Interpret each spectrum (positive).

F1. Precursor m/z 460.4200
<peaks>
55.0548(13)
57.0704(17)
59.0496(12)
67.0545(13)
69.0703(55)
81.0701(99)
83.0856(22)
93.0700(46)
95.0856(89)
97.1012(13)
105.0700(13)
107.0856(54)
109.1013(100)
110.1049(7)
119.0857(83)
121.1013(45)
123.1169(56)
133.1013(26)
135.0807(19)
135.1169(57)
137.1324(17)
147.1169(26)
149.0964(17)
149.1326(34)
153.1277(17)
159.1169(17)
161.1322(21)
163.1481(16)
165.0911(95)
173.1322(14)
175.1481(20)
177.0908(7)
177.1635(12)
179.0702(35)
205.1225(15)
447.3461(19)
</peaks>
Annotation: Low-mass fragments fit 173.1322 C13H17+, 163.1481 C12H19+, 161.1322 C12H17+, 159.1169 C12H15+, 153.1277 C10H17O+, 149.1326 C11H17+, 149.0964 C10H13O+, 147.1169 C11H15+, 137.1324 C10H17+, 135.1169 C10H15+, 135.0807 C9H11O+, 133.1013 C10H13+, 123.1169 C9H15+, 121.1013 C9H13+, 119.0857 C9H11+, 109.1013 C8H13+, 107.0856 C8H11+, 105.0700 C8H9+, 97.1012 C7H13+, 95.0856 C7H11+, 93.0700 C7H9+, 83.0856 C6H11+, 81.0701 C6H9+, 69.0703 C5H9+, 67.0545 C5H7+, 59.0496 C3H7O+, 57.0704 C4H9+, 55.0548 C4H7+. tR 5.8 min.

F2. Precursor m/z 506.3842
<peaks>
55.9741(4)
57.0706(5) C4H9+
69.0703(15) C5H9+
70.0799(4)
71.0860(5) C5H11+
81.0700(9) C6H9+
83.0858(15) C6H11+
89.0597(6)
95.0855(9) C7H11+
109.1013(17) C8H13+
111.1174(4) C8H15+
123.1170(6) C9H15+
133.0854(5)
135.1168(6) C10H15+
151.0755(9) C9H11O2+
167.0703(100) C9H11O3+
175.1143(4)
177.0912(4)
191.1060(5) C12H15O2+
203.1066(9) C13H15O2+
205.0863(4) C12H13O3+
207.1010(16) C12H15O3+
415.3210(32) C27H43O3+
425.3068(7) C28H41O3+
443.3153(76) C28H43O4+
444.3191(32)
461.3265(17) C28H45O5+
462.3321(5)
</peaks>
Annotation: Ion formula probably C30H52NO5+. (p = 0.78). tR 6.0 min.

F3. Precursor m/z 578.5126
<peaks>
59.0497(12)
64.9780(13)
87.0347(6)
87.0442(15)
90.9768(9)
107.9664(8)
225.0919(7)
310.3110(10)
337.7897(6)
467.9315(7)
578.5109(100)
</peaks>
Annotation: Ion formula C34H69NNaO4+; adduct and structure open. Another ion of the same compound would help confirm this. tR 6.9 min.

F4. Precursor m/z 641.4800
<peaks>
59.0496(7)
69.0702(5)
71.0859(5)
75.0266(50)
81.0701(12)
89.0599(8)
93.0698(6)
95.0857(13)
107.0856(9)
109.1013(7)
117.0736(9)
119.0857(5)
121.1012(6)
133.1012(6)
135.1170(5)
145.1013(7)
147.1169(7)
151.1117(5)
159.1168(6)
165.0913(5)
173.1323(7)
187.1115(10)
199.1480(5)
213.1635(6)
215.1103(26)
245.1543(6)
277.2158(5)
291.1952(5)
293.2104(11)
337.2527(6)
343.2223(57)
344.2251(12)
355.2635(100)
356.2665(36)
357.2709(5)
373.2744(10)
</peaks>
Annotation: Ion C40H65O6+, likely [M+H]+ of C40H64O6; structure open. Some main peaks are unassigned, so the spectrum may be mixed. tR 5.5 min.

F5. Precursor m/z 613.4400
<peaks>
57.0704(10) C4H9+
59.0496(8) C3H7O+
67.0545(14) C5H7+
69.0702(10) C5H9+
71.0860(13) C5H11+
73.0289(15) C3H5O2+
81.0701(28) C6H9+
87.0442(12) C4H7O2+
89.0598(21)
93.0700(11) C7H9+
95.0857(27) C7H11+
97.1015(8) C7H13+
101.0710(11)
107.0857(11) C8H11+
109.1015(17) C8H13+
119.0859(8) C9H11+
121.1013(8) C9H13+
123.1168(10) C9H15+
133.0859(8)
133.1014(11) C10H13+
135.1169(13) C10H15+
145.1017(8) C11H13+
147.1170(7) C11H15+
159.1169(9) C12H15+
173.1330(11) C13H17+
187.1119(10) C13H15O+
251.1799(7) C19H23+
253.1956(12) C19H25+
279.2318(14) C18H31O2+
280.2356(11)
299.2011(8) C20H27O2+
315.1969(16) C20H27O3+
317.2100(8)
447.3495(8) C28H47O4+
595.4346(10) C36H60NaO5+
613.4450(100) C36H62NaO6+ precursor
</peaks>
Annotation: Ion C36H62NaO6+, likely [M+Na]+ of C36H62O6; structure open. (p = 0.75). tR 5.6 min.

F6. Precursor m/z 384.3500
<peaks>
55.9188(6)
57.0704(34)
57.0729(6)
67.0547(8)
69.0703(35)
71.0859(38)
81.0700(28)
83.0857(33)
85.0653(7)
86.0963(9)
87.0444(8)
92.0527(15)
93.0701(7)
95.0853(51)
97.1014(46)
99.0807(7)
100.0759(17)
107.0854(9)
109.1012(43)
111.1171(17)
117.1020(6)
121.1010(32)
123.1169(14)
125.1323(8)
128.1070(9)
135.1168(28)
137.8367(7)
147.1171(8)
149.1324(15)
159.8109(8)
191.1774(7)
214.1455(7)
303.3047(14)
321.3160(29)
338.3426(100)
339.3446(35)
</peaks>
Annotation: Low-mass fragments fit 149.1324 C11H17+, 147.1171 C11H15+, 135.1168 C10H15+, 125.1323 C9H17+, 123.1169 C9H15+, 121.1010 C9H13+, 117.1020 C5H13N2O+, 111.1171 C8H15+, 109.1012 C8H13+, 107.0854 C8H11+, 99.0807 C6H11O+, 97.1014 C7H13+, 95.0853 C7H11+, 93.0701 C7H9+, 87.0444 C4H7O2+, 86.0963 C5H12N+, 85.0653 C5H9O+, 83.0857 C6H11+, 81.0700 C6H9+, 71.0859 C5H11+, 69.0703 C5H9+, 67.0547 C5H7+, 57.0704 C4H9+. tR 5.8 min.

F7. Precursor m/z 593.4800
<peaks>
55.0548(7) C4H7+
57.0704(9) C4H9+
67.0547(21) C5H7+
69.0704(15) C5H9+
71.0859(8) C5H11+
79.0544(7) C6H7+
81.0701(43) C6H9+
83.0857(11) C6H11+
93.0703(15) C7H9+
95.0856(41) C7H11+
97.1013(15) C7H13+
105.0699(4) C8H9+
107.0854(12) C8H11+
109.1013(22) C8H13+
119.0855(11) C9H11+
121.1012(14) C9H13+
123.1170(12) C9H15+
133.1012(9) C10H13+
135.1171(16) C10H15+
137.1325(8) C10H17+
145.1013(9) C11H13+
147.1169(11) C11H15+
149.1327(8) C11H17+
159.1171(8) C12H15+
161.1329(8) C12H17+
165.1281(6) C11H17O+
173.1329(10) C13H17+
175.1487(6) C13H19+
187.1485(4) C14H19+
277.2163(8) C18H29O2+
279.2321(19) C18H31O2+
309.3263(33)
310.3094(100)
311.3128(15)
327.3375(28)
557.4574(10) C36H61O4+
</peaks>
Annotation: Ion formula probably C36H65O6+. (p = 0.50). tR 5.8 min.

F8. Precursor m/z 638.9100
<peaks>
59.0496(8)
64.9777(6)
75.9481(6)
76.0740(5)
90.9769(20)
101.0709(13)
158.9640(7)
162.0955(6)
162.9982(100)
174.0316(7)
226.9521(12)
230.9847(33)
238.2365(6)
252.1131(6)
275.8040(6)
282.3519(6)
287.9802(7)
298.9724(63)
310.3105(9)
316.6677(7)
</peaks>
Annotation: Likely inorganic or metal-containing ion. (p = 0.80). tR 7.5 min.

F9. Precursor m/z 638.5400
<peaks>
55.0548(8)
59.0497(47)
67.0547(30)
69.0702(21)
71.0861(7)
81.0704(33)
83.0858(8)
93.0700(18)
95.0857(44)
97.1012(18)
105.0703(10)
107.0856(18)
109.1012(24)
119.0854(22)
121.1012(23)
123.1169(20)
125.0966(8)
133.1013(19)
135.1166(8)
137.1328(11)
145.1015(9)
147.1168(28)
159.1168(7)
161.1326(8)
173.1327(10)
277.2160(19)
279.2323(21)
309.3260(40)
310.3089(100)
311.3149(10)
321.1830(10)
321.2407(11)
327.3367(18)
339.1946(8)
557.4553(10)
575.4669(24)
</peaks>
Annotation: Low-mass fragments fit 173.1327 C13H17+, 161.1326 C12H17+, 159.1168 C12H15+, 147.1168 C11H15+, 145.1015 C11H13+, 137.1328 C10H17+, 135.1166 C10H15+, 133.1013 C10H13+, 125.0966 C8H13O+, 123.1169 C9H15+, 121.1012 C9H13+, 119.0854 C9H11+, 109.1012 C8H13+, 107.0856 C8H11+, 105.0703 C8H9+, 97.1012 C7H13+, 95.0857 C7H11+, 93.0700 C7H9+, 83.0858 C6H11+, 81.0704 C6H9+, 71.0861 C5H11+, 69.0702 C5H9+, 67.0547 C5H7+, 59.0497 C3H7O+, 55.0548 C4H7+. tR 5.8 min.

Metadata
Source: Rattus norvegicus
Instrument: Q Exactive
Material: feces
Title: ONR RatStudy
Repository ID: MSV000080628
